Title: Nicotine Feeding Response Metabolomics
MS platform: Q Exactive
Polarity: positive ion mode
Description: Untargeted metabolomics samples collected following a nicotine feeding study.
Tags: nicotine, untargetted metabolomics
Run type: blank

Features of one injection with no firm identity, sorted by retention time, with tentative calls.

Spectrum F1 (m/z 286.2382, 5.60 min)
55.055 8 C4H7+
57.070 12 C4H9+
69.070 30 C5H9+
81.070 15 C6H9+
83.086 15 C6H11+
90.091 14 C4H12NO+ (C12H20O2 lost)
95.086 25 C7H11+ (C9H21NO3 lost)
97.065 10 C6H9O+ (C10H23NO2 lost)
97.101 18 C7H13+ (C9H19NO3 lost)
107.086 8 C8H11+ (C8H21NO3 lost)
109.101 27 C8H13+ (C8H19NO3 lost)
111.044 9 C6H7O2+ (C10H25NO lost)
111.117 15 C8H15+ (C8H17NO3 lost)
113.060 9 C6H9O2+ (C10H23NO lost)
121.101 13 C9H13+ (C7H19NO3 lost)
123.081 10 C8H11O+ (C8H21NO2 lost)
123.117 19 C9H15+ (C7H17NO3 lost)
133.101 10 C10H13+ (C6H19NO3 lost)
137.097 12 C9H13O+ (C7H19NO2 lost)
147.117 8 C11H15+ (C5H17NO3 lost)
155.107 13 C9H15O2+ (C7H17NO lost)
203.180 13 C15H23+ (CH9NO3 lost)
221.190 20 C15H25O+ (CH7NO2 lost)
222.194 15
243.084 18
247.178 100
249.185 8
267.196 11
-> Tentative composition C16H32NO3+. (p = 0.58)

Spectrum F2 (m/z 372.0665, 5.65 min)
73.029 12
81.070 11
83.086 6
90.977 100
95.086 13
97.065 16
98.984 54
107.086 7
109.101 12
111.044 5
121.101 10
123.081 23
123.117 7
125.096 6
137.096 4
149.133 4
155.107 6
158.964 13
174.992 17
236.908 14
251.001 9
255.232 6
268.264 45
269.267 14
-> Low-mass fragments fit 155.107 C9H15O2+, 125.096 C8H13O+, 123.117 C9H15+, 123.081 C8H11O+, 121.101 C9H13+, 109.101 C8H13+, 107.086 C8H11+, 97.065 C6H9O+, 95.086 C7H11+, 83.086 C6H11+, 81.070 C6H9+, 73.029 C3H5O2+. No confident formula. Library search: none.

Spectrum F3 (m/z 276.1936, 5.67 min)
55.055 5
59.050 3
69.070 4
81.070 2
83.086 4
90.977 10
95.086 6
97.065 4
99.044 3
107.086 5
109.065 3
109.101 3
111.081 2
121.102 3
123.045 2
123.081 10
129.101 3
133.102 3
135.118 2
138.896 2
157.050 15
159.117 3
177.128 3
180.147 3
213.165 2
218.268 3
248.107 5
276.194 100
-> Low-mass fragments fit 135.118 C10H15+, 123.081 C8H11O+, 121.102 C9H13+, 111.081 C7H11O+, 109.101 C8H13+, 109.065 C7H9O+, 107.086 C8H11+, 99.044 C5H7O2+, 97.065 C6H9O+, 95.086 C7H11+, 83.086 C6H11+, 81.070 C6H9+, 69.070 C5H9+, 59.050 C3H7O+, 55.055 C4H7+. No confident formula. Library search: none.
